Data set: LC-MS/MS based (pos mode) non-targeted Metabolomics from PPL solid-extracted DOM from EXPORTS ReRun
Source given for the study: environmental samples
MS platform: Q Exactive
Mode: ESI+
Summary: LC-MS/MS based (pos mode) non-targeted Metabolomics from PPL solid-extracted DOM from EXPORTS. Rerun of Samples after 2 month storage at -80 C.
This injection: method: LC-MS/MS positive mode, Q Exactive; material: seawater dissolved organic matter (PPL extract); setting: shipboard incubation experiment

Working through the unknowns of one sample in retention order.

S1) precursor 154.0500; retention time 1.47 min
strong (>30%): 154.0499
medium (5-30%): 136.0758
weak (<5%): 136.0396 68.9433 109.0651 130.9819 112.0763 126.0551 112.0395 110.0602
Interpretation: Ion C7H8NO3+, likely [M+H]+ of C7H7NO3; structure open.

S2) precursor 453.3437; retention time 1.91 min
strong (>30%): 227.1754 [C12H23N2O2+]
medium (5-30%): 209.1653 [C12H21N2O+] 74.0970 [C4H12N+] 96.0814 [C6H10N+] 114.0917 [C6H12NO+]
weak (<5%): 262.0715 321.7788 247.2390 316.6725
Interpretation: Best ion formula, uncertain: C24H45N4O4+. Estimated probability 0.74.

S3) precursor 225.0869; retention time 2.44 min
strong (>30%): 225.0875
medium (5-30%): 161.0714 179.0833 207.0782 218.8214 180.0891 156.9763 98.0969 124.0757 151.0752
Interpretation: The ion is C10H13N2O4+.

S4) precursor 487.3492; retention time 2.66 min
strong (>30%): 487.3496 [C24H47N4O6+ precursor] 114.0917 [C6H12NO+] 74.0969 [C4H12N+]
medium (5-30%): 374.2652 [C18H36N3O5+] 219.1802 228.1598 [C12H22NO3+] 84.0813 [C5H10N+] 219.1541 469.3414 338.2445 [C18H32N3O3+]
Interpretation: Ion C24H47N4O6+, likely [M+H]+ of C24H46N4O6; structure open. This scan alone may not settle the call. Estimated probability 0.90.

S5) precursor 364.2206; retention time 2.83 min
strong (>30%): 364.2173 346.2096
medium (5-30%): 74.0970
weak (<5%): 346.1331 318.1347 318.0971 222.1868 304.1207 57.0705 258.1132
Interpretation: Low-mass fragments fit 74.0970 C4H12N+, 57.0705 C4H9+. No confident formula. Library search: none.

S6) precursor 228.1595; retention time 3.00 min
strong (>30%): 114.0917 [C6H12NO+]
medium (5-30%): 228.1578 [C12H22NO3+ precursor] 196.0964 218.1996 69.0705 [C5H9+] 100.0759 [C5H10NO+] 196.0601 168.1021 [C9H14NO2+] 115.0755 [C6H11O2+] 154.0865 [C8H12NO2+]
Interpretation: Ion C12H22NO3+, likely [M+H]+ of C12H21NO3; structure open. Estimated probability 0.83.

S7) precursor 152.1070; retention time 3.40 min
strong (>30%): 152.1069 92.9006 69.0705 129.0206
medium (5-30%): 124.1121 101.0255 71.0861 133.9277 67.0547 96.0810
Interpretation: Ion C9H14NO+, likely [M+H]+ of C9H13NO; structure open.

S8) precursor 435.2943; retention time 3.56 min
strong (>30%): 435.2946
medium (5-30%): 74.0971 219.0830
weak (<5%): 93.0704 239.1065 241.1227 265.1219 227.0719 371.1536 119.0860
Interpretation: Low-mass fragments fit 119.0860 C9H11+, 93.0704 C7H9+, 74.0971 C4H12N+. No confident formula. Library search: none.

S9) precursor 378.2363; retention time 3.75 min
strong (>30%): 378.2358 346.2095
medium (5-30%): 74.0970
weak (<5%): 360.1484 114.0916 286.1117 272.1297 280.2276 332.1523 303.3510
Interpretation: Low-mass fragments fit 114.0916 C6H12NO+, 74.0970 C4H12N+. No confident formula. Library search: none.

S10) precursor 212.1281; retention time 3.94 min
strong (>30%): 152.1069 [C9H14NO+] 194.1175 [C11H16NO2+]
medium (5-30%): 98.0604 [C5H8NO+] 176.1069 [C11H14NO+] 69.0705 [C5H9+] 110.0603 [C6H8NO+] 184.0968 [C9H14NO3+] 124.0758 [C7H10NO+] 55.0185 [C3H3O+] 170.1174 [C9H16NO2+]
Interpretation: Ion C11H18NO3+, likely [M+H]+ of C11H17NO3; structure open. Estimated probability 0.86.
Structure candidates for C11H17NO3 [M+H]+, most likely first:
6-(pent-4-ynoylamino)hexanoic acid, C#CCCC(=O)NCCCCCC(=O)O, p=0.18
other, p=0.82

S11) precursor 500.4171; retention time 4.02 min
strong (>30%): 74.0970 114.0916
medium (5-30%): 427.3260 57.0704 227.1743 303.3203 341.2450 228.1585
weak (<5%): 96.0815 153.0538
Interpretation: Low-mass fragments fit 114.0916 C6H12NO+, 74.0970 C4H12N+, 57.0704 C4H9+. No confident formula. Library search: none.

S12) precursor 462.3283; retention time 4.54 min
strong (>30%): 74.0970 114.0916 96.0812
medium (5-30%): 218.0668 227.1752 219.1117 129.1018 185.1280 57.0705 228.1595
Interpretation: Low-mass fragments fit 114.0916 C6H12NO+, 96.0812 C6H10N+, 74.0970 C4H12N+, 57.0705 C4H9+. No confident formula. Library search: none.

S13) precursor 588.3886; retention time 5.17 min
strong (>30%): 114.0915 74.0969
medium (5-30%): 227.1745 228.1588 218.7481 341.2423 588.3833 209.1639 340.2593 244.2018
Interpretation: Low-mass fragments fit 114.0915 C6H12NO+, 74.0969 C4H12N+. No confident formula. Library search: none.

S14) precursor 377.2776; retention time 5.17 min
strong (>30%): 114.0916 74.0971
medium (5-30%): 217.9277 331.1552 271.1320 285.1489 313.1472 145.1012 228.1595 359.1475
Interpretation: Low-mass fragments fit 145.1012 C11H13+, 114.0916 C6H12NO+, 74.0971 C4H12N+. No confident formula. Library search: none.

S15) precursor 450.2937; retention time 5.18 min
strong (>30%): 74.0970 [C4H12N+] 450.2935 [C22H41N3NaO5+ precursor]
medium (5-30%): 57.0704 [C4H9+] 114.0914 [C6H12NO+]
weak (<5%): 303.3415 50.0315 100.0765 350.1775 61.0266
Interpretation: Ion C22H41N3NaO5+, likely [M+Na]+ of C22H41N3O5; structure open. This ion alone may not settle the call. Estimated probability 0.90.

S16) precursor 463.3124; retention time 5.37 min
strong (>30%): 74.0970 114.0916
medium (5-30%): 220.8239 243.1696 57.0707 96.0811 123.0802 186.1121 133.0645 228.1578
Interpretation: Low-mass fragments fit 114.0916 C6H12NO+, 96.0811 C6H10N+, 74.0970 C4H12N+. No confident formula. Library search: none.

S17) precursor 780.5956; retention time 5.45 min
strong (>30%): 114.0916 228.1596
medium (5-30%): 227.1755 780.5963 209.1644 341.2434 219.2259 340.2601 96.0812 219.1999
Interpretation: Low-mass fragments fit 114.0916 C6H12NO+, 96.0812 C6H10N+. No confident formula. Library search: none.

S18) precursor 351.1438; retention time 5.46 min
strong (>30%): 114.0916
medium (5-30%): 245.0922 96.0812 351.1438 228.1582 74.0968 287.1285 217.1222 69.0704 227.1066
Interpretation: Ion C18H23O7+, likely [M+H]+ of C18H22O7; structure open. Much of the strong signal is not assigned to this ion.

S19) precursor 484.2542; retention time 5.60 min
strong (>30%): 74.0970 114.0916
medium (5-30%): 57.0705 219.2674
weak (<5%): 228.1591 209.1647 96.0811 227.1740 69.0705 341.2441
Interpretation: Low-mass fragments fit 114.0916 C6H12NO+, 74.0970 C4H12N+. No confident formula. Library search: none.

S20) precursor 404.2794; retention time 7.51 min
strong (>30%): 74.0970 [C4H12N+]
medium (5-30%): 218.0214 57.0707 [C4H9+] 75.1003
weak (<5%): 207.1008 303.3382 216.9210 271.2424 224.1099
Interpretation: Best ion formula, uncertain: C24H38NO4+. This ion alone may not settle the call. Estimated probability 0.67.

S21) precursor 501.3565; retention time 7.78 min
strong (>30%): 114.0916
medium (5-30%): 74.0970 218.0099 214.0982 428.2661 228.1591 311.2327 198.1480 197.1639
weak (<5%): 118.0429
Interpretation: Low-mass fragments fit 114.0916 C6H12NO+, 74.0970 C4H12N+. No confident formula. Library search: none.

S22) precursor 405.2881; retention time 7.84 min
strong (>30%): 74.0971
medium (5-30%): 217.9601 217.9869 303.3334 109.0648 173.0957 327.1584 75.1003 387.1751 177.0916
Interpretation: Low-mass fragments fit 109.0648 C7H9O+, 74.0971 C4H12N+. No confident formula. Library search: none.

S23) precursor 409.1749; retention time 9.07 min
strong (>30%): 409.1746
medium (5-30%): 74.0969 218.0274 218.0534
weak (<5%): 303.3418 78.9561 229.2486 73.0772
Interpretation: Best ion formula, uncertain: C21H26N2NaO5+. This ion alone may not settle the call.

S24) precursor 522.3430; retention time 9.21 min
strong (>30%): 74.0970 [C4H12N+]
medium (5-30%): 57.0703 [C4H9+] 303.3328 116.9995 453.9131 130.9160
weak (<5%): 259.1056
Interpretation: Best ion formula, uncertain: C29H48NO7+. This ion alone may not settle the call. Estimated probability 0.67.

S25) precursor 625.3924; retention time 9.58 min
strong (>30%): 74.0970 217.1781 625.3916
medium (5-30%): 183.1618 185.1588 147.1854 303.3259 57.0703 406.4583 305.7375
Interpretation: Low-mass fragments fit 74.0970 C4H12N+, 57.0703 C4H9+. No confident formula. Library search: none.

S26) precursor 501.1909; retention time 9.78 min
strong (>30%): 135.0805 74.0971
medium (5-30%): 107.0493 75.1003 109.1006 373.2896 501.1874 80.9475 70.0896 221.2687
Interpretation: Low-mass fragments fit 135.0805 C9H11O+, 107.0493 C7H7O+, 74.0971 C4H12N+. No confident formula. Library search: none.

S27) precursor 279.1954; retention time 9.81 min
strong (>30%): 279.1966 [C17H27O3+ precursor] 149.0233 219.1738
medium (5-30%): 81.0705 [C6H9+] 95.0862 [C7H11+] 163.1112 [C11H15O+] 57.0705 [C4H9+] 109.1012 [C8H13+] 69.0703 [C5H9+] 145.1009 [C11H13+]
Interpretation: The ion is C17H27O3+. Estimated probability 0.99.

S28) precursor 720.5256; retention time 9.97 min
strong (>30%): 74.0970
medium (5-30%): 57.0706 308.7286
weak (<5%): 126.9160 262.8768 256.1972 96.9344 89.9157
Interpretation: Low-mass fragments fit 74.0970 C4H12N+. Candidate ion formulas, none certain: C38H74NO11+ 0.09. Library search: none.

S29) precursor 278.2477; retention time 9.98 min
strong (>30%): 95.0860 [C7H11+] 81.0704 [C6H9+] 67.0549 [C5H7+] 109.1015 [C8H13+] 261.2204 107.0861 [C8H11+] 93.0705 [C7H9+] 121.1016 [C9H13+]
medium (5-30%): 123.1169 [C9H15+] 243.2105 [C18H27+]
Interpretation: Likely the lipid FA 18:3 amide (C18H31NO, [M+H]+). Estimated probability 0.73.

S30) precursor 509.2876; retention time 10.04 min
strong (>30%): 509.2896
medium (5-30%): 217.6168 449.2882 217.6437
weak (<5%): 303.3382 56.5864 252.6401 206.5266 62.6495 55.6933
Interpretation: The ion is C26H46KO7+. This ion alone may not settle the call.

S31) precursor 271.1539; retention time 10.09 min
strong (>30%): 121.0649 [C8H9O+] 89.0602 [C4H9O2+] 93.0701 [C7H9+]
medium (5-30%): 256.1442 225.1651 229.1586 81.0705 [C6H9+] 157.1017 [C12H13+] 171.1164 [C13H15+] 211.1487
Interpretation: Likely 2-[2-[2-(2-phenoxyethoxy)ethoxy]ethoxy]ethanol, OCCOCCOCCOCCOc1ccccc1 (C14H22O5, [M+H]+). This scan alone may not settle the call. Estimated probability 0.72.
Structure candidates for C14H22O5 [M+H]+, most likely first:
2-[2-[2-(2-phenoxyethoxy)ethoxy]ethoxy]ethanol, OCCOCCOCCOCCOc1ccccc1, p=0.72
other, p=0.28

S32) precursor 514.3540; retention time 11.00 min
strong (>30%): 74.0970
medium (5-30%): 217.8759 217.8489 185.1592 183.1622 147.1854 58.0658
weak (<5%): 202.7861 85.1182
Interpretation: Low-mass fragments fit 74.0970 C4H12N+. No confident formula. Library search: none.
